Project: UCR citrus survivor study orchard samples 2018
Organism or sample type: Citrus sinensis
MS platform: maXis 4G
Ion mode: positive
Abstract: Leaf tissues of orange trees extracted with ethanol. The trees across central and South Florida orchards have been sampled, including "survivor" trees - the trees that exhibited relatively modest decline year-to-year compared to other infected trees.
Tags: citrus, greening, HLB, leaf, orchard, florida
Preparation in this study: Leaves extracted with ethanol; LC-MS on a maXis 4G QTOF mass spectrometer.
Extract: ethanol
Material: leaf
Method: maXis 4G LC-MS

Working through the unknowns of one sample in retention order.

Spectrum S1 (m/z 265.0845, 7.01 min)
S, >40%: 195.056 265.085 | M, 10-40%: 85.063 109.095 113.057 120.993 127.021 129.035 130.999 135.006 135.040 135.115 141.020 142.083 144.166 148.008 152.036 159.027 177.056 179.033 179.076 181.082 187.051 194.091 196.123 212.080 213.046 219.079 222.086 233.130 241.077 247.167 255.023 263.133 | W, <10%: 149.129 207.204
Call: Losses from the precursor: CH2O2 to 219.079.

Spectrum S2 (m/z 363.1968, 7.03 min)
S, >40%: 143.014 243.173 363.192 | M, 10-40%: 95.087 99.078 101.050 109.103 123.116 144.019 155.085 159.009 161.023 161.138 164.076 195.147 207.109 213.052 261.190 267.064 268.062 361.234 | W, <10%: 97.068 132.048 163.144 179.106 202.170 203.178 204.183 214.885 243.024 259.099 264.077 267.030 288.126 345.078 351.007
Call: Small ions: 163.144 C7H19N2O2+, 155.085 C12H11+.

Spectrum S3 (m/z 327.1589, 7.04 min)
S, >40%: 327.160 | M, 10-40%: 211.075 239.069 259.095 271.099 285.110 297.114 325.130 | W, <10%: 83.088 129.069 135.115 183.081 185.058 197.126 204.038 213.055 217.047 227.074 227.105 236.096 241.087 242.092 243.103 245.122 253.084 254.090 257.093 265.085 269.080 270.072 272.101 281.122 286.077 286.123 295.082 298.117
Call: Likely formula C20H22O4 ([M+H]+, ion C20H23O4+).

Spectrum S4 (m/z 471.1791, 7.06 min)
S, >40%: 189.055 [C11H9O3+] 471.178 [precursor] | M, 10-40%: 131.049 [C9H7O+] 175.039 [C10H7O3+] 190.058 203.076 215.065 229.086 [C14H13O3+] 241.082 245.121 269.118 [C17H17O3+] 360.181 | W, <10%: 95.052 107.084 159.042 173.098 177.125 187.041 201.055 [C12H9O3+] 213.051 214.053 243.099 245.074 246.123 255.095 267.169 283.133 [C18H19O3+ (C11H8O3 lost)] 297.147 [C19H21O3+ (C10H6O3 lost)] 347.206 349.069 [C20H13O6+ (C9H14 lost)] 352.286 364.095 376.088 433.284 469.185 469.306
Call: Ion formula probably C29H27O6+. A better scan would help confirm this.

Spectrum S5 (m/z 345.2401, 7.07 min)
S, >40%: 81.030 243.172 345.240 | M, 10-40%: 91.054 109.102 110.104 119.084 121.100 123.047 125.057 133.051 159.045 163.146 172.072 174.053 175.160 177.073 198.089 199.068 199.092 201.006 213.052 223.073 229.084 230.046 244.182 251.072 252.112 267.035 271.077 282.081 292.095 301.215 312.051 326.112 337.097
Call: Ion formula probably C20H34NaO3+.

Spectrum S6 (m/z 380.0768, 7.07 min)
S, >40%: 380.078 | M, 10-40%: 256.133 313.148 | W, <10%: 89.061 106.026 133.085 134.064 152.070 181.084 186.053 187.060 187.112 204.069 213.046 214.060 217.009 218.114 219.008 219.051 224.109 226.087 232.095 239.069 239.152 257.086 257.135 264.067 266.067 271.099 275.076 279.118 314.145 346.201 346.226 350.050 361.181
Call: The ion is C18H16ClN3NaO3+. This ion alone may not settle the call.

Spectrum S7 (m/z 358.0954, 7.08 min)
S, >40%: 132.044 [C8H6NO+] 164.070 [C9H10NO2+ (C9H7ClN2O lost)] | W, <10%: 133.047 165.074 195.033 256.131 265.252 326.068 [C17H13ClN3O2+ (CH4O lost)]
Call: Likely COC(=O)Nc1ccccc1COc1ccn(-c2ccc(Cl)cc2)n1 (C18H16ClN3O3, [M+H]+).
Candidates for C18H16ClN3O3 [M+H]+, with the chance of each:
- COC(=O)Nc1ccccc1COc1ccn(-c2ccc(Cl)cc2)n1: 0.74
- not listed: 0.26

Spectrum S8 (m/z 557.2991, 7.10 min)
S, >40%: 239.237 [C16H31O+] 313.273 [C19H37O3+] | M, 10-40%: 314.277 331.287 | W, <10%: 83.085 85.102 [C6H13+] 95.085 [C7H11+] 99.044 109.101 [C8H13+] 123.115 137.131 141.164 151.147 201.040 240.246 244.063 257.248 [C16H33O2+] 272.058 327.160 330.210 332.297 539.289 [C25H47O10S+ (H2O lost)] 540.287 555.213
Call: Tentatively the lipid SQMG 16:0 (C25H48O11S, [M+H]+).

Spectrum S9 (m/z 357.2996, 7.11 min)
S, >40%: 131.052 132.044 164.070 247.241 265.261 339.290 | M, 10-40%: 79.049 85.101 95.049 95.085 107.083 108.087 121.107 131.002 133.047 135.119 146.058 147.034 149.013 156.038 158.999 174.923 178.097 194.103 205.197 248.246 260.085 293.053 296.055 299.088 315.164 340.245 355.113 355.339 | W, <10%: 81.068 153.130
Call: Ion formula probably C21H41O4+. Much of the strong signal is not assigned to this ion.

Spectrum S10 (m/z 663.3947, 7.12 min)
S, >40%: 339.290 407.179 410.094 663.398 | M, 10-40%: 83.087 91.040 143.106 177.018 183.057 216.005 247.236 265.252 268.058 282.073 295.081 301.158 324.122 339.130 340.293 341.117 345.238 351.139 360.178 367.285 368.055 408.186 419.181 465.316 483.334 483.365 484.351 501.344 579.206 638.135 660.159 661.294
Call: Ion formula probably C33H59O13+. A better scan would help confirm this.

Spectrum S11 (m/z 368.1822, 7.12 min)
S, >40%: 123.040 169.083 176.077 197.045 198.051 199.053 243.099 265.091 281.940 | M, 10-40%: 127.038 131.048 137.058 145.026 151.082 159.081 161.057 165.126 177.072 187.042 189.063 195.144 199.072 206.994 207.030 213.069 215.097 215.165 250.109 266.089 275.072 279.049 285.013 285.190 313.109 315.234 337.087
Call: Ion formula probably C20H27NNaO4+. A better scan would help confirm this.

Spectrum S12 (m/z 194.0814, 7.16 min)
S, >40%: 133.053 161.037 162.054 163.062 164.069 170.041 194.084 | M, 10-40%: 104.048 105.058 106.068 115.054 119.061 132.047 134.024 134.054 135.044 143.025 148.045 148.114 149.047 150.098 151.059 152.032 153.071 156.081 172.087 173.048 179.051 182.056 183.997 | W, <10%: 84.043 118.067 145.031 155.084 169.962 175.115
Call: Losses from the precursor: CH2O to 164.069, CH4O to 162.054. Small ions: 156.081 C11H10N+, 119.061 C7H7N2+, 115.054 C9H7+.

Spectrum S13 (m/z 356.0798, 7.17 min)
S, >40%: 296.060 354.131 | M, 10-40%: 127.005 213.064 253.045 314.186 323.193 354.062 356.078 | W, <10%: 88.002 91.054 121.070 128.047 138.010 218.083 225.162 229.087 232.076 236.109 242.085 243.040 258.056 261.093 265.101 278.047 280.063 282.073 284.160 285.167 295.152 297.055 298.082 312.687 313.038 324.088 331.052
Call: Ion formula probably C18H15ClN3O3+.

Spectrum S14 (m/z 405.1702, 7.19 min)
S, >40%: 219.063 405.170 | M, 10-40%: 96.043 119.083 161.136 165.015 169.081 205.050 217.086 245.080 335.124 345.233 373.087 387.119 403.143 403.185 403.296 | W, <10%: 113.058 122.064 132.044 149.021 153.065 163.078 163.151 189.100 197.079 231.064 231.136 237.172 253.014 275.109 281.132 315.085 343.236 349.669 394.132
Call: The ion is C25H25O5+. This ion alone may not settle the call.

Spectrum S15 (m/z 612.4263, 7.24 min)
S, >40%: 612.426 [precursor] | W, <10%: 81.070 [C6H9+] 93.071 95.080 98.059 [C5H8NO+] 116.071 [C5H10NO2+] 133.101 [C10H13+] 135.118 136.118 145.102 [C11H13+] 147.117 [C11H15+] 149.133 [C11H17+] 159.118 171.117 [C13H15+] 173.134 175.149 185.132 [C14H17+] 187.149 189.165 [C14H21+] 198.113 [C10H16NO3+] 201.165 215.182 225.166 255.208 295.241 [C22H31+] 415.302 433.313 434.320 [C30H42O2+•] 492.345 [C29H48O6+•] 493.356 [C32H47NO3+•] 509.330 510.361 511.364 535.382 594.416 [C37H56NO5+ (H2O lost)] 595.417
Call: Ion formula probably C37H58NO6+.

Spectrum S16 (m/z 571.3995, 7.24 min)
S, >40%: 345.243 [C22H33O3+] 381.280 [C26H37O2+ (C9H18O4 lost)] 451.322 [C30H43O3+ (C5H12O3 lost)] 571.400 [precursor] | M, 10-40%: 95.085 [C7H11+] 107.087 121.102 [C9H13+] 125.056 131.086 [C10H11+] 133.100 135.115 143.085 [C11H11+] 145.103 159.118 161.098 161.135 173.131 183.115 185.132 [C14H17+] 187.144 189.164 [C14H21+] 200.153 201.167 211.147 215.182 313.263 363.268 [C26H35O+] 433.313 434.316 452.328 [C30H44O3+•] 469.331 [C30H45O4+ (C5H10O2 lost)] 470.340 [C30H46O4+•] 483.342 535.379 [C35H51O4+ (2 H2O lost)] 553.394 554.393
Call: Ion formula probably C35H55O6+. A better scan would help confirm this.
Candidates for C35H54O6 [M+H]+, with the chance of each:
- CCC(C)C(=O)OC1CC(C)(C)CC2C3=CCC4C56CCC(O)(OC5)C(C)(C)C6CCC4(C)C3(C)CCC12C(=O)O: 0.11
- not listed: 0.89
